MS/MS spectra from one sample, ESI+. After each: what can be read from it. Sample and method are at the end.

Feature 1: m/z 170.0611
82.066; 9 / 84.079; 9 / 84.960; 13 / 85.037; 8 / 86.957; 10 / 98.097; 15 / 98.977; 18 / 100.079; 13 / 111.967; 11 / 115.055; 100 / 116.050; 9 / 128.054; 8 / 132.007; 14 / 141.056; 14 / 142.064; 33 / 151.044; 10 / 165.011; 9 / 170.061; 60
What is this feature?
Likely formula C11H7NO ([M+H]+, ion C11H8NO+). This scan alone may not settle the call. Observed at 1.9 min.
Peak formulas, by exact mass: m/z 170.061 C11H8NO+ (precursor); m/z 142.064 C10H8N+ loss of CO; m/z 141.056 C10H7N+•; m/z 116.050 C8H6N+ loss of C3H2O; m/z 115.055 C9H7+ loss of C2HNO

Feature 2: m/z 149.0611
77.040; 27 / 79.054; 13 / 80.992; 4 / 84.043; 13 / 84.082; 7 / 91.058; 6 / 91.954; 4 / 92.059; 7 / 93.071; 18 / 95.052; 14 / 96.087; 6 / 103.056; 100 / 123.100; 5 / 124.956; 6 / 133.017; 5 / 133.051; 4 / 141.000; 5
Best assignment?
Precursor loses CH2O2 to 103.056. Small ions: 79.054 C6H7+. Observed at 1.0 min.

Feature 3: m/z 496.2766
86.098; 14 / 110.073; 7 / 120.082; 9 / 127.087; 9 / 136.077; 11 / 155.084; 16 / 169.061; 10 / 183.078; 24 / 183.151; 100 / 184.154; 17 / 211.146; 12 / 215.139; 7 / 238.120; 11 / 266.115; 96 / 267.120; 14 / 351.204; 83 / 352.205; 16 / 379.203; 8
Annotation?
Likely formula C23H37N5O7 ([M+H]+, ion C23H38N5O7+). Observed at 2.7 min.
Peak formulas, by exact mass: m/z 215.139 C10H19N2O3+; m/z 183.078 C11H9N3+•; m/z 169.061 C7H9N2O3+; m/z 136.077 C8H10NO+; m/z 127.087 C6H11N2O+
Chance of each structure for C23H37N5O7 [M+H]+: CCC(C)C(NC(=O)C1CCCN1C(=O)CNC(=O)C1CCC(=O)N1)C(=O)NC(C(=O)O)C(C)C (in silico) 0.15; CC(C)CC(NC(=O)C1CCCN1C(=O)CNC(=O)C1CCC(=O)N1)C(=O)NC(C(=O)O)C(C)C (in silico) 0.04; none of these 0.81

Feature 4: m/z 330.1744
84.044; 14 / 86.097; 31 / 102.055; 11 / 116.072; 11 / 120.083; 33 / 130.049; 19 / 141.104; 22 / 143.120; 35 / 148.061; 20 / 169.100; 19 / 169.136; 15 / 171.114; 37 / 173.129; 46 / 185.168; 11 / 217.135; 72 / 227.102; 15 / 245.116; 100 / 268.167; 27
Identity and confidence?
Small ions: 130.049 C5H8NO3+, 102.055 C4H8NO2+, 86.097 C5H12N+, 84.044 C4H6NO+. Often a marker: 86.097 (leucine or isoleucine immonium); isomers are possible. Observed at 2.6 min.

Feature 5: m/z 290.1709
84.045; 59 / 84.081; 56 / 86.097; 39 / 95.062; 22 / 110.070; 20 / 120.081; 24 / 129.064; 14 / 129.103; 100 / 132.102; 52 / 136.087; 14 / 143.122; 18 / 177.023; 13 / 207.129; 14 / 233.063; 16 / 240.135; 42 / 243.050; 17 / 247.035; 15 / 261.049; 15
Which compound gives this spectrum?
Likely formula C12H23N3O5 ([M+H]+, ion C12H24N3O5+). This scan alone may not settle the call. Observed at 2.0 min.
Peak formulas, by exact mass: m/z 240.135 C11H18N3O3+ loss of CH6O2; m/z 136.087 C7H10N3+; m/z 132.102 C6H14NO2+; m/z 129.103 C6H13N2O+; m/z 120.081 C8H10N+; m/z 86.097 C5H12N+; m/z 84.081 C5H10N+; m/z 84.045 C4H6NO+
Chance of each structure for C12H23N3O5 [M+H]+: Thr-Gly-Ile, CCC(C)C(NC(=O)CNC(=O)C(N)C(C)O)C(=O)O 0.08; Thr-Gly-Leu, CC(C)CC(NC(=O)CNC(=O)C(N)C(C)O)C(=O)O 0.05; none of these 0.87

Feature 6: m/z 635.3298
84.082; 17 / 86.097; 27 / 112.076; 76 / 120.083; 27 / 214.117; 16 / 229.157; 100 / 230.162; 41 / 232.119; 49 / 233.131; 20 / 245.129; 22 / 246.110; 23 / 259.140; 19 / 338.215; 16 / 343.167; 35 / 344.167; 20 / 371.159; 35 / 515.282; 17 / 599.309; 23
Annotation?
Formula candidates: C31H47N4O10+ (score 0.09, explains 91%). Precursor loses 2 H2O to 599.309. Small ions: 112.076 C6H10NO+, 86.097 C5H12N+, 84.082 C5H10N+. Often a marker: 86.097 (leucine or isoleucine immonium), 84.082 (lysine or pipecolate immonium); isomers are possible. Observed at 3.2 min.

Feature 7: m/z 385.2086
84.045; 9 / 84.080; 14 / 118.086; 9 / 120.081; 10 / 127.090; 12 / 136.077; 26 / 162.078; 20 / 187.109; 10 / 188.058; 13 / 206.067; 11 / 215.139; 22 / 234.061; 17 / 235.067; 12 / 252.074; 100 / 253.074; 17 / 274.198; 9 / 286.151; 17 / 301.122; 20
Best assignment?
Small ions: 120.081 C8H10N+, 118.086 C5H12NO2+, 84.080 C5H10N+, 84.045 C4H6NO+. Observed at 1.7 min.

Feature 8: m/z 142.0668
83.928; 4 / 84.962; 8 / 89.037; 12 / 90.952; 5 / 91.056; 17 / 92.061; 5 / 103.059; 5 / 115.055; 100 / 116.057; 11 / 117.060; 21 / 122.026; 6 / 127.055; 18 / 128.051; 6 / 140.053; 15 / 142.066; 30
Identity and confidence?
Precursor loses HCN to 115.055. Small ions: 115.055 C9H7+. Observed at 2.0 min.

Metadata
Organism or sample type: Cutibacterium acnes
Mass spectrometer: maXis
Sample metadata: method: polar C18 reverse phase, positive ESI, maXis Q-ToF; extract: methanol; medium: reinforced clostridial medium with bile salts; material: bacterial culture; time: 72 h anaerobic incubation; strain: Propionibacterium acnes HL030PA1
Dataset: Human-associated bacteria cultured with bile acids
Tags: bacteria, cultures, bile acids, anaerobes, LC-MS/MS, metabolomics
